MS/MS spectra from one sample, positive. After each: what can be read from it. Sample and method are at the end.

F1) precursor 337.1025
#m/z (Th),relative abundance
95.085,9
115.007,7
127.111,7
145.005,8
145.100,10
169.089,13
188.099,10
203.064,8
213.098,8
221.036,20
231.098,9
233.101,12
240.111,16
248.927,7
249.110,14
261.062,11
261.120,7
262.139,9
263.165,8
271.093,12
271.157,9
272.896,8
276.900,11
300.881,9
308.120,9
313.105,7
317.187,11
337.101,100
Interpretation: Best ion formula, uncertain: C18H18NaO5+. Another ion of the same compound would help confirm this. Retention time: 5.6 min.

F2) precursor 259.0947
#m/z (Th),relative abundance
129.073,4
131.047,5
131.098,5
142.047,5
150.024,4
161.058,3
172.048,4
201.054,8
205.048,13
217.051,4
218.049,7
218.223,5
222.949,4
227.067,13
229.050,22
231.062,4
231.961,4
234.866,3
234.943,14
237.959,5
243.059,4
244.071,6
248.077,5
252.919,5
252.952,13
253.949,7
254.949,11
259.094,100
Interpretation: Composition C15H15O4+; not identified further. A better scan would help confirm this. Retention time: 5.6 min.

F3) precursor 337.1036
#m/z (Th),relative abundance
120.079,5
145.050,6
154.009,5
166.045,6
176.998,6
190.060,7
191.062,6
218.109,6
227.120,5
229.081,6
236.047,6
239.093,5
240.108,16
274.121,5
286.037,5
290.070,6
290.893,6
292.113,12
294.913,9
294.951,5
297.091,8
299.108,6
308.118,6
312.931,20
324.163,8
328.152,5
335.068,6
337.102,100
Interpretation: Best ion formula, uncertain: C18H18NaO5+. Another ion of the same compound would help confirm this. Retention time: 5.7 min.

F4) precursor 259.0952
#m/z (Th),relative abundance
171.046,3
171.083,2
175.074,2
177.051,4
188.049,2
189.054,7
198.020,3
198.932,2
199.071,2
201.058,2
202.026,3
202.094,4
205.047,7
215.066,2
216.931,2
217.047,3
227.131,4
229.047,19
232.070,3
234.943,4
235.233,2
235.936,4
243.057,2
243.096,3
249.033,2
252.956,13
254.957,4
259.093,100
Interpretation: Best ion formula, uncertain: C15H15O4+. Retention time: 5.7 min.

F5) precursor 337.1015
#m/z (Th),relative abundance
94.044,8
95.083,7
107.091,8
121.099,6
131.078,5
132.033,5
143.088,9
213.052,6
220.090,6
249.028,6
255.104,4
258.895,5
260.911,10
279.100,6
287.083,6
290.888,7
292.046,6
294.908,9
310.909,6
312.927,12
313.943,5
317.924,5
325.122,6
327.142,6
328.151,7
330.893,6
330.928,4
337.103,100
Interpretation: Best ion formula, uncertain: C18H18NaO5+. Another ion of the same compound would help confirm this. Retention time: 5.7 min.

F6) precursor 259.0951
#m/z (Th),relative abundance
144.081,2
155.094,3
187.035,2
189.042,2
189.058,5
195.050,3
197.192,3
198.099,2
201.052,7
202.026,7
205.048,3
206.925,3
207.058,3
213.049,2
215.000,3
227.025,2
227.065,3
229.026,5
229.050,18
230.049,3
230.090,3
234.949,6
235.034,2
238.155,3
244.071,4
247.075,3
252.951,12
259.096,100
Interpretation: Best ion formula, uncertain: C15H15O4+. Retention time: 5.7 min.

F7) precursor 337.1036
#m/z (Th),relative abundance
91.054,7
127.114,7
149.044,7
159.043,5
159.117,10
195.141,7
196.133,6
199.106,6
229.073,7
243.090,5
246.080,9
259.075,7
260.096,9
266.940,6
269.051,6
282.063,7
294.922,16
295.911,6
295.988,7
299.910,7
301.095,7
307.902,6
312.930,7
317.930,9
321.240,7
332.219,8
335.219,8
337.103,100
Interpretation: Best ion formula, uncertain: C18H18NaO5+. Another ion of the same compound would help confirm this. Retention time: 5.7 min.

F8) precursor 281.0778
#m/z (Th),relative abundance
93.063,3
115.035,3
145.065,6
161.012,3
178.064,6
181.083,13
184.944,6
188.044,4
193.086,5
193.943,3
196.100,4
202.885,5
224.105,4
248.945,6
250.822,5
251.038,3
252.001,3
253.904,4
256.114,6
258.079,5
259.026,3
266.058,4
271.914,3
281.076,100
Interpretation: Best ion formula, uncertain: C15H14NaO4+. A better scan would help confirm this. Retention time: 5.7 min.

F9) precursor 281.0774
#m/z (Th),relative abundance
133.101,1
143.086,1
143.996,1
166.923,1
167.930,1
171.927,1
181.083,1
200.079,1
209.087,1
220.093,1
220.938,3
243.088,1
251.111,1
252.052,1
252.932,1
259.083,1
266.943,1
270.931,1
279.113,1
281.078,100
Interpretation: Best ion formula, uncertain: C15H14NaO4+. A better scan would help confirm this. Retention time: 5.7 min.

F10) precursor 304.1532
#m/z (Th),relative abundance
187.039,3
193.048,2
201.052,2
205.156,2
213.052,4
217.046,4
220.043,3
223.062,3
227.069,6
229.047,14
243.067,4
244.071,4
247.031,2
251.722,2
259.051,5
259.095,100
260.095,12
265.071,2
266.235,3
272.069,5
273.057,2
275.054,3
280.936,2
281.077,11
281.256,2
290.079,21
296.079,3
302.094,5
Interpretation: Best ion formula, uncertain: C17H22NO4+. Confidence 0.73. Retention time: 5.8 min.
Peak formulas, by exact mass: m/z 227.069 C14H11O3+ loss of C3H11NO; m/z 259.095 C15H15O4+ loss of C2H7N

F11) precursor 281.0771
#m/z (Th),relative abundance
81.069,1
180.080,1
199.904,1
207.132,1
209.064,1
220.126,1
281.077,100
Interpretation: Best ion formula, uncertain: C15H14NaO4+. A better scan would help confirm this. Retention time: 5.8 min.

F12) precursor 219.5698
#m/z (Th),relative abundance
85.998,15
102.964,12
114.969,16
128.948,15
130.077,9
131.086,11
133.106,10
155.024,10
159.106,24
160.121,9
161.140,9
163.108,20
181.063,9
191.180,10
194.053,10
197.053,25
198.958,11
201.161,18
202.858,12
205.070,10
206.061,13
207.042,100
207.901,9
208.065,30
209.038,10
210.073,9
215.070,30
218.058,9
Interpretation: Unassigned. Retention time: 5.8 min.

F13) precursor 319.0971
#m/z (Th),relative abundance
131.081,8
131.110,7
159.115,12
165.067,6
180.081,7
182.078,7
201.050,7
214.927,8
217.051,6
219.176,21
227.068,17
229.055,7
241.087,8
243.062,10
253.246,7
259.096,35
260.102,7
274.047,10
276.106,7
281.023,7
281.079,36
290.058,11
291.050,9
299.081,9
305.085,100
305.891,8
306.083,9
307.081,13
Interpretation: Best ion formula, uncertain: C20H15O4+. Some main peaks are unassigned, so the spectrum may be mixed. Retention time: 5.8 min.

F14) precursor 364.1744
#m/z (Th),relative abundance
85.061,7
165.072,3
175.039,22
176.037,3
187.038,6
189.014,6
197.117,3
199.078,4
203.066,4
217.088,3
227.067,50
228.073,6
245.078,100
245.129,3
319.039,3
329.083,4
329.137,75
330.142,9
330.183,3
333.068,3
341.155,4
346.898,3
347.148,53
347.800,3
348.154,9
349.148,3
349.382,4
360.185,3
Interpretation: Tentatively CC(C)CC(=O)OC1C(O)c2c(ccc3ccc(=O)oc23)OC1(C)C or a related isomer (C19H22O6, [M+NH4]+). Confidence 0.50. Retention time: 5.9 min.
Peak formulas, by exact mass: m/z 175.039 C10H7O3+; m/z 187.038 C11H7O3+; m/z 245.078 C14H13O4+; m/z 329.137 C19H21O5+ loss of H2O + NH3; m/z 347.148 C19H23O6+ loss of NH3
Chance of each structure for C19H22O6 [M+NH4]+: CC(C)CC(=O)OC1C(O)c2c(ccc3ccc(=O)oc23)OC1(C)C (34%); CC(C)CC(=O)OC1c2c(ccc3ccc(=O)oc23)OC(C)(C)C1O (8%); CCC(C)C(=O)OC1C(O)c2c(ccc3ccc(=O)oc23)OC1(C)C (6%); CCC(C)C(=O)OC1c2c(ccc3ccc(=O)oc23)OC(C)(C)C1O (3%); not listed (49%)

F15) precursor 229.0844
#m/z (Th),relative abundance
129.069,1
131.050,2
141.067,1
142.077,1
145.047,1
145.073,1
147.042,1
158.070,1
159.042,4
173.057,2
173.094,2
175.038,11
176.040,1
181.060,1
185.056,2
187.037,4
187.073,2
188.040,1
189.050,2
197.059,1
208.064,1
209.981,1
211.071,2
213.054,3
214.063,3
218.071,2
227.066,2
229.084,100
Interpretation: Ion C14H13O3+, likely [M+H]+ of C14H12O3; structure open. A better scan would help confirm this. Confidence 0.79. Retention time: 5.9 min.
Peak formulas, by exact mass: m/z 129.069 C10H9+; m/z 147.042 C9H7O2+ loss of C5H6O; m/z 159.042 C10H7O2+ loss of C4H6O; m/z 173.094 C12H13O+ loss of C2O2; m/z 175.038 C10H7O3+ loss of C4H6; m/z 187.037 C11H7O3+ loss of C3H6; m/z 187.073 C12H11O2+ loss of C2H2O; m/z 197.059 C13H9O2+ loss of CH4O; m/z 213.054 C13H9O3+ loss of CH4; m/z 229.084 C14H13O3+ precursor
Chance of each structure for C14H12O3 [M+H]+: Seselin, CC1(C)C=Cc2c(ccc3ccc(=O)oc23)O1 (8%); angenomalin, C=C(C)C1Cc2c(ccc3ccc(=O)oc23)O1 (7%); not listed (85%)

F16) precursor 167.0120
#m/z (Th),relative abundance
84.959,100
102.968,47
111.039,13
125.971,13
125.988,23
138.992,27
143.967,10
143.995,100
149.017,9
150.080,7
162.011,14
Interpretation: Reads as inorganic or metal-containing ion. Confidence 0.80. Retention time: 6.0 min.

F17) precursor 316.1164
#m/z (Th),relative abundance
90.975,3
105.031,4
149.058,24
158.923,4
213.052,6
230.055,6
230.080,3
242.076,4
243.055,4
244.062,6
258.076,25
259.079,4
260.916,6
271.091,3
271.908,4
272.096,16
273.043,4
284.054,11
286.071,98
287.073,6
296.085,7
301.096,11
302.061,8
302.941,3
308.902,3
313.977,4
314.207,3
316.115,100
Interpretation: Best ion formula, uncertain: C17H18NO5+. A better scan would help confirm this. Confidence 0.73. Retention time: 6.0 min.
Peak formulas, by exact mass: m/z 149.058 C9H9O2+; m/z 213.052 C13H9O3+; m/z 258.076 C14H12NO4+ loss of C3H6O; m/z 286.071 C15H12NO5+ loss of C2H6; m/z 316.115 C17H18NO5+ precursor

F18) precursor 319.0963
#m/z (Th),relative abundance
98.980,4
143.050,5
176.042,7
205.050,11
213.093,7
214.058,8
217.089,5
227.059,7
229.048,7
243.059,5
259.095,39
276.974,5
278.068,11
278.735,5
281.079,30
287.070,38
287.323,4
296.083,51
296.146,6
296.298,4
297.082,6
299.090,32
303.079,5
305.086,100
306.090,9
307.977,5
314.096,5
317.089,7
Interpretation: Losses from the precursor: HF to 299.090, CH4O to 287.070. Retention time: 6.1 min.

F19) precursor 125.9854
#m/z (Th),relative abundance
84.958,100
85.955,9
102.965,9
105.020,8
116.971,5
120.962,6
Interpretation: Probably not a sample metabolite as such: calcium adduct ion, CaC3H4NO2+. Confidence 0.85. Retention time: 6.2 min.

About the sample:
Organism or sample type: Citrus sinensis
Mass spectrometer: maXis 4G
Preparation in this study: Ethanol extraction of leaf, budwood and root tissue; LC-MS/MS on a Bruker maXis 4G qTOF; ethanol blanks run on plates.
Setting: orchard grove
Disease rating: 3
Extract: ethanol
Genotype: rootstock Cleopatra Mandarin
Material: Leaf
Strain: Temple scion
Dataset: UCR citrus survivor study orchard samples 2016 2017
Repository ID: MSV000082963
